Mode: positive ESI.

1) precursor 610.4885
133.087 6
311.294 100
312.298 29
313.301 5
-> [M+NH4]+ of C32H64O9; a weak lead is CCCCCCCCCCCCCCCCCC(=O)OCCOCCOCCOCCOCCOCCOCCO or something close to it. Confidence 0.58. RT 650 s.
Structure candidates for C32H64O9 [M+NH4]+, most likely first: 58% CCCCCCCCCCCCCCCCCC(=O)OCCOCCOCCOCCOCCOCCOCCO; 42% other
Fragment ions: 311.294 C20H39O2+

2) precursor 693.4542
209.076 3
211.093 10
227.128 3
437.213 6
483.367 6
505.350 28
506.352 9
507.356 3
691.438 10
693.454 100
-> Ion formula probably C37H66NaO10+. RT 654 s.
Fragment ions: 209.076 C9H14NaO4+; 211.093 C9H16NaO4+; 437.213 C21H34NaO8+; 693.454 C37H66NaO10+ precursor

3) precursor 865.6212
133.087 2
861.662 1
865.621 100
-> Ion formula probably C44H90NaO14+. Another ion of the same compound would help confirm this. Confidence 0.72. RT 668 s.
Fragment ions: 133.087 C6H13O3+; 865.621 C44H90NaO14+ precursor

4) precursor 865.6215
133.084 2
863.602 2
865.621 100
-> Ion formula probably C44H90NaO14+. Another ion of the same compound would help confirm this. RT 669 s.

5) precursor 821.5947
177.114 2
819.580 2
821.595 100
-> Ion formula probably C42H86NaO13+. A better scan would help confirm this. Confidence 0.71. RT 669 s.
Structure candidates for C42H86O13 [M+Na]+, most likely first: 28% CCCCCCCCCCCCCCCCCCOCCOCCOCCOCCOCCOCCOCCOCCOCCOCCOCCOCCO; 7% CCCCCCCCCCCCOCC(C)OCC(C)OCC(C)OCC(C)OCC(C)OCC(C)OCCOCCOCCOCCOCCOCCO; 65% other
Fragment ions: 177.114 C8H17O4+; 821.595 C42H86NaO13+ precursor

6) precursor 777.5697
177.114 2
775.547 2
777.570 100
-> Ion formula probably C40H82NaO12+. Another ion of the same compound would help confirm this. RT 671 s.

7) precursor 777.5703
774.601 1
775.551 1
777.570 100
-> The ion is C40H82NaO12+. Another ion of the same compound would help confirm this. RT 672 s.

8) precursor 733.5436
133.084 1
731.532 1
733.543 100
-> Ion formula probably C38H78NaO11+. A better scan would help confirm this. RT 674 s.

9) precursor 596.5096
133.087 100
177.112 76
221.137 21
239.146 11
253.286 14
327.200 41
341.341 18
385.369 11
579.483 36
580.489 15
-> [M+NH4]+ of C32H66O8; a weak lead is CCCCCCCCCCCCCCCCCCOCCOCCOCCOCCOCCOCCOCCO or something close to it. Likely class: Organooxygen compounds. Confidence 0.52. RT 680 s.
Structure candidates for C32H66O8 [M+NH4]+, most likely first: 52% CCCCCCCCCCCCCCCCCCOCCOCCOCCOCCOCCOCCOCCO; 48% other
Fragment ions: 239.146 C10H23O6+; 253.286 C18H37+; 327.200 C14H31O8+; 579.483 C32H67O8+ loss of NH3

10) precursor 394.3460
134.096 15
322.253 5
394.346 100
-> Tentatively DODPA, CC(C)(C)CC(C)(C)c1ccc(Nc2ccc(C(C)(C)CC(C)(C)C)cc2)cc1 (C28H43N, [M+H]+). Confidence 0.57. RT 719 s.
Structure candidates for C28H43N [M+H]+, most likely first: 57% DODPA, CC(C)(C)CC(C)(C)c1ccc(Nc2ccc(C(C)(C)CC(C)(C)C)cc2)cc1; 6% CCCCCC(C)(C)c1ccc(Nc2ccc(C(C)(C)CCCCC)cc2)cc1; 37% other
Fragment ions: 134.096 C9H12N+; 322.253 C23H32N+ loss of C5H12; 394.346 C28H44N+ precursor

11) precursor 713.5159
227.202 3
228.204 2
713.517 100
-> Ion formula probably C38H74NaO10+. Another ion of the same compound would help confirm this. Confidence 0.72. RT 726 s.
Fragment ions: 227.202 C14H27O2+; 713.517 C38H74NaO10+ precursor

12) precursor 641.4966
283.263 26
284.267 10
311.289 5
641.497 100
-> Ion formula probably C35H70NaO8+. A better scan would help confirm this. Confidence 0.70. RT 741 s.
Structure candidates for C35H70O8 [M+Na]+, most likely first: 29% CCCCCCCCCCCCCCCC(=O)OCCOCCOCCOCCOCCOCCOCCCCCCC; 71% other
Fragment ions: 283.263 C18H35O2+; 641.497 C35H70NaO8+ precursor

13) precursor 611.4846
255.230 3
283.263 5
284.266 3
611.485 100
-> Ion formula probably C34H68NaO7+. Confidence 0.66. RT 763 s.
Structure candidates for C34H68O7 [M+Na]+, most likely first: 18% CCCCCCCCCCCCCCCC(=O)OCCOCCOCCOCCOCCOCCCCCCCC; 12% CCCCCCCCCCCCCCCCCC(=O)OCCOCCOCCOCCOCCOCCCCCC; 70% other
Fragment ions: 255.230 C16H31O2+; 283.263 C18H35O2+; 611.485 C34H68NaO7+ precursor

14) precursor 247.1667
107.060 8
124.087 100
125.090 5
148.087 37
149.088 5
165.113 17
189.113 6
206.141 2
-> Ion formula probably C12H19N6+. Confidence 0.74. RT 851 s.
Fragment ions: 107.060 C6H7N2+; 124.087 C6H10N3+; 148.087 C8H10N3+ loss of C4H9N3; 165.113 C8H13N4+ loss of C4H6N2; 189.113 C10H13N4+ loss of C2H6N2

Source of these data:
Species named by the depositors: Homo sapiens
Acquired on: maXis
Preparation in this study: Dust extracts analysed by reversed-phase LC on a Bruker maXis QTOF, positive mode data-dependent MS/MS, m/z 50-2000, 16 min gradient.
Health: no asthma
Material: child mattress dust
Dataset: Mattress Dust
Accession: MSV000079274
